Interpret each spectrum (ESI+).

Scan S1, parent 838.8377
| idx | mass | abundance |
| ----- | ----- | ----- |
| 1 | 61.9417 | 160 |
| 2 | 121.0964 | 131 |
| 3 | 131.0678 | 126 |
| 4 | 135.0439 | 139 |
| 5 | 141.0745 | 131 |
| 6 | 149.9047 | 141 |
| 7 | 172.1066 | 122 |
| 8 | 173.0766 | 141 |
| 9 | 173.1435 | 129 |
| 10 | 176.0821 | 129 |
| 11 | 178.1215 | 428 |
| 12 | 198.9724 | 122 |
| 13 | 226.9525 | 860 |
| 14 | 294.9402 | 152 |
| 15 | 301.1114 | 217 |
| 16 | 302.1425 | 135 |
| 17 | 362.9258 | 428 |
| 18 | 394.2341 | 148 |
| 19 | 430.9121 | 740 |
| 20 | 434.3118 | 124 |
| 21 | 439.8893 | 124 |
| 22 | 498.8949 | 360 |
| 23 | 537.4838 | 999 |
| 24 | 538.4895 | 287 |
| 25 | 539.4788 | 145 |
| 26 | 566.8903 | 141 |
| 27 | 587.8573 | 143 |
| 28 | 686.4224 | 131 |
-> Reads as salt cluster ion (C12H12O24Na13+). This scan alone may not settle the call. Estimated probability 0.70. Elutes at 13.2 min.

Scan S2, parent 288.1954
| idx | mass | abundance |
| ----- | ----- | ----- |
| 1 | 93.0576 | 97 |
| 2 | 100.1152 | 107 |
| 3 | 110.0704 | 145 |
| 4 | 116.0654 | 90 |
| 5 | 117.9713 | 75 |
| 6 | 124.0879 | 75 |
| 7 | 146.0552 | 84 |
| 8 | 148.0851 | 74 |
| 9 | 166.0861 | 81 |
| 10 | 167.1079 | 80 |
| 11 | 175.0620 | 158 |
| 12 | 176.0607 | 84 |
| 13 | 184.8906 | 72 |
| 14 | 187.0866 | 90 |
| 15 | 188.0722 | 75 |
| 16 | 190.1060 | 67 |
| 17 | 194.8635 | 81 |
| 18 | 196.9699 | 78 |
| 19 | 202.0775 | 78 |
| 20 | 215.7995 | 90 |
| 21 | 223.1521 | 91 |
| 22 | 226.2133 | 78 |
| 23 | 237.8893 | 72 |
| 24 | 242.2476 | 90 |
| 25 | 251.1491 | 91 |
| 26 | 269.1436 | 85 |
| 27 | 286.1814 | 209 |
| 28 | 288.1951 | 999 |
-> Tentative composition C18H26NO2+. Elutes at 13.3 min.

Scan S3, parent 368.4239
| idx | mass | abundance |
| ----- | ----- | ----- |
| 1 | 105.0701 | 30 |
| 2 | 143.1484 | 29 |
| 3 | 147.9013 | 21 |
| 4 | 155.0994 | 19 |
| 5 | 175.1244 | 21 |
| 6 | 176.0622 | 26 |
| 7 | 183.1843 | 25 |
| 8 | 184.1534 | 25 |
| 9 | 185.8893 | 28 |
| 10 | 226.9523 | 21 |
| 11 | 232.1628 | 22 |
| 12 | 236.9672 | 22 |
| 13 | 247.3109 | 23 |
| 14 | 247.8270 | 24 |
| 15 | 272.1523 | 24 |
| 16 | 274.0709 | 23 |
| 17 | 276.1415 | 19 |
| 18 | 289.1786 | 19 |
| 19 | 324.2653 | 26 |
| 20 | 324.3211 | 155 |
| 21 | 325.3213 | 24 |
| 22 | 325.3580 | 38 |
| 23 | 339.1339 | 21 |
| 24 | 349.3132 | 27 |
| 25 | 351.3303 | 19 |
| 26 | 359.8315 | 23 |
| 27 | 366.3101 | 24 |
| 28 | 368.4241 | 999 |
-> Tentative composition C25H54N+. This scan alone may not settle the call. Elutes at 13.0 min.

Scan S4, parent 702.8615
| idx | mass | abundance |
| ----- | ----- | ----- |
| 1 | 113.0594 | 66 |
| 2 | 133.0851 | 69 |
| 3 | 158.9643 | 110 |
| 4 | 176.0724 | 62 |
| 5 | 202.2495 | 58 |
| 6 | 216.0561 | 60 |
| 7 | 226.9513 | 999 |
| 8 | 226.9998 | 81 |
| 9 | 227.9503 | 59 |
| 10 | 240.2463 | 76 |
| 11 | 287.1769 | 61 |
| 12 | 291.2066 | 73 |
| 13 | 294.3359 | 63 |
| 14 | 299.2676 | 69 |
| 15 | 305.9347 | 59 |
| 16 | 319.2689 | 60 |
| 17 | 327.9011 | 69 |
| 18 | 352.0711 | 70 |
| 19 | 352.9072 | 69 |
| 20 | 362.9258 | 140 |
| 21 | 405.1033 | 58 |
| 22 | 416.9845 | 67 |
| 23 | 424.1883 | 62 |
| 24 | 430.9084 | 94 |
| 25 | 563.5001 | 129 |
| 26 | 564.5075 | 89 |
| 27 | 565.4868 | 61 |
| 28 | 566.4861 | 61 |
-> Reads as salt cluster ion (C7H14O21P2Na9+). This scan alone may not settle the call. Estimated probability 0.80. Elutes at 13.2 min.

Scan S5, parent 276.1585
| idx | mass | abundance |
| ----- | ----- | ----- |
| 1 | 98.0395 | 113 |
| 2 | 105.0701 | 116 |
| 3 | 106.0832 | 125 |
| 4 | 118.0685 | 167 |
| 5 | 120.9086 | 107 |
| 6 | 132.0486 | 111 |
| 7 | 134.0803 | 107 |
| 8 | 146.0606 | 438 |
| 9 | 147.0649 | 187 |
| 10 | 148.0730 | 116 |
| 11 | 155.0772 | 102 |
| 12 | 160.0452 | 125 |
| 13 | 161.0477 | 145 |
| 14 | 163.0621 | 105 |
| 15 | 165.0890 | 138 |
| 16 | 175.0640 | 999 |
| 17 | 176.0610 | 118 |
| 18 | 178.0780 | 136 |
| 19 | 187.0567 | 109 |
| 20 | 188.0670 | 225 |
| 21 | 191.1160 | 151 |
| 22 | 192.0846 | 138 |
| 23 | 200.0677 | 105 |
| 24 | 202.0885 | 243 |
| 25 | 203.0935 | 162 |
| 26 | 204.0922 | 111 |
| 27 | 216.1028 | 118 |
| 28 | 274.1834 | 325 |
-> Ion C16H22NO3+, likely [M+H]+ of C16H21NO3; structure open. Elutes at 12.6 min.

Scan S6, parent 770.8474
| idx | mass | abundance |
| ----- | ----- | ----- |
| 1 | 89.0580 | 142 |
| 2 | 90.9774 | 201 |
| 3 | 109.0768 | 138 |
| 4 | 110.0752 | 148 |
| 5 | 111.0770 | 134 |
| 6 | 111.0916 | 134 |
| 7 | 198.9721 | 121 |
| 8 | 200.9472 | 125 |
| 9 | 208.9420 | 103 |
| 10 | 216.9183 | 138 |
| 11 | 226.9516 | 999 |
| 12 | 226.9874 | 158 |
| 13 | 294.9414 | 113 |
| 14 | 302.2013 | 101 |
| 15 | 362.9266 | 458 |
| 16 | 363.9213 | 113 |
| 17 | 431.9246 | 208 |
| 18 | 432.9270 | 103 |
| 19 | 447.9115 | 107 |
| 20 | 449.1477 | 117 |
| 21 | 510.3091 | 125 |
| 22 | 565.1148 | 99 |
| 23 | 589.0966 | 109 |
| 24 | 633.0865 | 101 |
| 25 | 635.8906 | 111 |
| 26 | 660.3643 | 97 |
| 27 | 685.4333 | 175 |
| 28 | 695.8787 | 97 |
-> Reads as salt cluster ion (C11H7O18F6Na10+). This scan alone may not settle the call. Estimated probability 0.88. Elutes at 13.2 min.

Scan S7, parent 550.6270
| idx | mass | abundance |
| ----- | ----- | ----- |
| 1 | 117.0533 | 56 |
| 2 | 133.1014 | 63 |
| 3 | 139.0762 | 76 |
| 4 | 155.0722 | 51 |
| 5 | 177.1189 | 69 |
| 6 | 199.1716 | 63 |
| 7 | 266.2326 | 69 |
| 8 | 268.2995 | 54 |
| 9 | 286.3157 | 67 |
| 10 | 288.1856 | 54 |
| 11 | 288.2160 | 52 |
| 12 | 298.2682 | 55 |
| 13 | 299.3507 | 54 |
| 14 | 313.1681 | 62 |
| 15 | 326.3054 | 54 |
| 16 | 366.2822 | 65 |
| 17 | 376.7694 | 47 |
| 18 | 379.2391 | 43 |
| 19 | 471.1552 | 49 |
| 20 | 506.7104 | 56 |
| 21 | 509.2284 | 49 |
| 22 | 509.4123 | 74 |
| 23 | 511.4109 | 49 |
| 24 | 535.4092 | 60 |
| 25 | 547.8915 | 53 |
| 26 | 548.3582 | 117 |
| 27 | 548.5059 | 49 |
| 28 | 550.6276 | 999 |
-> Tentative composition C38H80N+. This scan alone may not settle the call. Elutes at 12.9 min.

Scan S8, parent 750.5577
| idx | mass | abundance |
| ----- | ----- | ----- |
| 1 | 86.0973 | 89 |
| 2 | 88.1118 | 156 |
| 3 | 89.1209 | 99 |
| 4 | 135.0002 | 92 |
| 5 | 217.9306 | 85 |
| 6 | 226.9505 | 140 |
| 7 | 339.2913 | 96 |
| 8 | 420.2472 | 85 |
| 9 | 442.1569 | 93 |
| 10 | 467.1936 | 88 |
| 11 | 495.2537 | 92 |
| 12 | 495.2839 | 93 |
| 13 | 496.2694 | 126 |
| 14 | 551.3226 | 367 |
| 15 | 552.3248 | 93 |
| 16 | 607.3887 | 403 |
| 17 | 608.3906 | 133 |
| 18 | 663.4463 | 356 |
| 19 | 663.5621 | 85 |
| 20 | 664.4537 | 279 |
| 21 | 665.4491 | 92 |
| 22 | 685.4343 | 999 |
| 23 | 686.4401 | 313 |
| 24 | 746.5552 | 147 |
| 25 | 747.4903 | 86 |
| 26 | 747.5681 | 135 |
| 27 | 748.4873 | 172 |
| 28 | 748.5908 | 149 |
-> Fragments with one fitting formula: 88.1118 C5H14N+, 86.0973 C5H12N+. Formula: undetermined. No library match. Elutes at 13.2 min.

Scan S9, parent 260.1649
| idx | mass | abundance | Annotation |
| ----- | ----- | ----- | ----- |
| 1 | 118.0707 | 85 |  |
| 2 | 119.0686 | 126 |  |
| 3 | 121.8548 | 112 |  |
| 4 | 133.0510 | 99 |  |
| 5 | 142.0612 | 122 |  |
| 6 | 146.0192 | 103 |  |
| 7 | 146.0408 | 74 |  |
| 8 | 146.0589 | 335 | C9H8NO+ |
| 9 | 146.1009 | 77 |  |
| 10 | 147.0684 | 517 |  |
| 11 | 148.0730 | 106 |  |
| 12 | 160.1106 | 91 | C11H14N+ |
| 13 | 161.0527 | 116 |  |
| 14 | 162.1242 | 124 |  |
| 15 | 175.0629 | 999 |  |
| 16 | 176.0692 | 176 |  |
| 17 | 177.0740 | 108 |  |
| 18 | 185.0880 | 79 |  |
| 19 | 187.0948 | 85 |  |
| 20 | 188.0685 | 339 | C11H10NO2+ |
| 21 | 188.0968 | 101 |  |
| 22 | 189.0778 | 89 |  |
| 23 | 198.0958 | 110 |  |
| 24 | 200.0705 | 118 |  |
| 25 | 216.1035 | 116 |  |
| 26 | 227.0932 | 87 |  |
| 27 | 258.2844 | 81 |  |
| 28 | 260.1653 | 358 | precursor |
-> Likely 2-heptyl-3-hydroxy-4(1H)-Quinolone, CCCCCCCc1nc2ccccc2c(O)c1O or a close isomer (C16H21NO2, [M+H]+). Estimated probability 0.74. Elutes at 13.3 min.
Candidates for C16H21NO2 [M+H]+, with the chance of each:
2-heptyl-3-hydroxy-4(1H)-Quinolone, CCCCCCCc1nc2ccccc2c(O)c1O 0.43
none of these 0.57

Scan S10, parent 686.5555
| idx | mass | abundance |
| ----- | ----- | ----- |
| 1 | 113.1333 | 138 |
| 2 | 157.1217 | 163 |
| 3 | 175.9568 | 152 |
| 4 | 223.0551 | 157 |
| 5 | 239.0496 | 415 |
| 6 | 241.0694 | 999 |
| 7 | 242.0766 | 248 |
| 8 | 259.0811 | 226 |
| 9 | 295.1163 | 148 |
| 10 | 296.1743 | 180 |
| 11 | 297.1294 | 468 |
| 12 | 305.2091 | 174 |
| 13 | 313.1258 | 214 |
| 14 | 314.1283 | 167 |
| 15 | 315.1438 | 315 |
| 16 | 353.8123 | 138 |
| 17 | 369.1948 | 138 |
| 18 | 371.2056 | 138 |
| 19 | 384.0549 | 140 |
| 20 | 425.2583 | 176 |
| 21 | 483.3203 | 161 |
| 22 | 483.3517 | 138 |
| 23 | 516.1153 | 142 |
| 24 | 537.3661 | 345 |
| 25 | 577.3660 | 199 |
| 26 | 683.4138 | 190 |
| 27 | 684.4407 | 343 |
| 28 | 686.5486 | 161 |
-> Tentative composition C39H76NO8+. This scan alone may not settle the call. Elutes at 12.5 min.

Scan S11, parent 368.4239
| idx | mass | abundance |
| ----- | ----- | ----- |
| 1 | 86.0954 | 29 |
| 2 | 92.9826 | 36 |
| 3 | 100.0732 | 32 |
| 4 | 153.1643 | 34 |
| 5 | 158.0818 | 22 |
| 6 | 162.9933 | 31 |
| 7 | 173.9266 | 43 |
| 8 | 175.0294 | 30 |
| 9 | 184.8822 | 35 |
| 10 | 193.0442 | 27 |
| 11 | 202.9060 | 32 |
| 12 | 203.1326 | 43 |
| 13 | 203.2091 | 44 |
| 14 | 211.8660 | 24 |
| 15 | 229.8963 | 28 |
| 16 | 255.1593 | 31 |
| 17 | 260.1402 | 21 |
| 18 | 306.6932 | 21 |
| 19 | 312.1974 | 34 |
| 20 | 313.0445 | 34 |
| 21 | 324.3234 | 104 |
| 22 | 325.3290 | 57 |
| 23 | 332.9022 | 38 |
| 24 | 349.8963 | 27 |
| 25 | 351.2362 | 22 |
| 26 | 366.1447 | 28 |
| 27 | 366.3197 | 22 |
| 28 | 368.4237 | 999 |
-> Tentative composition C25H54N+. This scan alone may not settle the call. Elutes at 12.5 min.

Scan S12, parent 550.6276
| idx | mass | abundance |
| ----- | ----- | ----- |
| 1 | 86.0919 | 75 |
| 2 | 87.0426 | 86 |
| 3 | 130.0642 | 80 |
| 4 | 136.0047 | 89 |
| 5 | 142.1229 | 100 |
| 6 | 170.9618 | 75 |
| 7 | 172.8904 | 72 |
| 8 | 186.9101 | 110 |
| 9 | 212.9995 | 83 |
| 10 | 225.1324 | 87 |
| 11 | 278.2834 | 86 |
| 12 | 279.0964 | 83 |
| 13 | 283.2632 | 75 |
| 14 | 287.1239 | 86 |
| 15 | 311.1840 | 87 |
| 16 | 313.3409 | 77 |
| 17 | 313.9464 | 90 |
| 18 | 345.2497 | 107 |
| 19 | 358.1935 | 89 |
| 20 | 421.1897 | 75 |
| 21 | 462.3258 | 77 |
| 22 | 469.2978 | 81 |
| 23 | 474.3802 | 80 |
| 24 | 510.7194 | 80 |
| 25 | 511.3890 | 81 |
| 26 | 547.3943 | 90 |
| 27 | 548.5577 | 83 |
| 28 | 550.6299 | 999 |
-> Tentative composition C38H80N+. Elutes at 12.2 min.

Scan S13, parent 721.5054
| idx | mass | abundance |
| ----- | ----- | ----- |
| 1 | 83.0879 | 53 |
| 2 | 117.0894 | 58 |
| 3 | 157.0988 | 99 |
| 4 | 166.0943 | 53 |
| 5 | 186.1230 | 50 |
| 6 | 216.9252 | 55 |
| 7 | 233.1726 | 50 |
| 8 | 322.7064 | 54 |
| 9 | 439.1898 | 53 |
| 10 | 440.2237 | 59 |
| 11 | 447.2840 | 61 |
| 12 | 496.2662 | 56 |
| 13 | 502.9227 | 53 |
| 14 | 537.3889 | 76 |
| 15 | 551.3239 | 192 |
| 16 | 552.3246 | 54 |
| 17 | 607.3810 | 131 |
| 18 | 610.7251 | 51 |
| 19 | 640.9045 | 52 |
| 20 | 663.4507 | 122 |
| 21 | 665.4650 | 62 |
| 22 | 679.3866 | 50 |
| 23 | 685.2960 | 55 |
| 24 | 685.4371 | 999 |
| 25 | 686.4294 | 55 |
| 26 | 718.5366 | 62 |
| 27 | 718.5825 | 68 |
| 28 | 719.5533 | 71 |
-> Tentative composition C44H70N2O4P+. This ion alone may not settle the call. Some main peaks are unassigned, so the spectrum may be mixed. Elutes at 13.0 min.

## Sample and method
Organism: Pseudomonas aeruginosa
MS platform: maXis
Preparation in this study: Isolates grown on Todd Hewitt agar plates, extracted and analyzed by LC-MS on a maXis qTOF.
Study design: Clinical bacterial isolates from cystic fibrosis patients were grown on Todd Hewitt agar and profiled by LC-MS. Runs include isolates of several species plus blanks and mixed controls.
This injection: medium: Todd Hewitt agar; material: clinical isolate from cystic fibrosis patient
Dataset: CF Strains Todd Hewitt Agar
Accession: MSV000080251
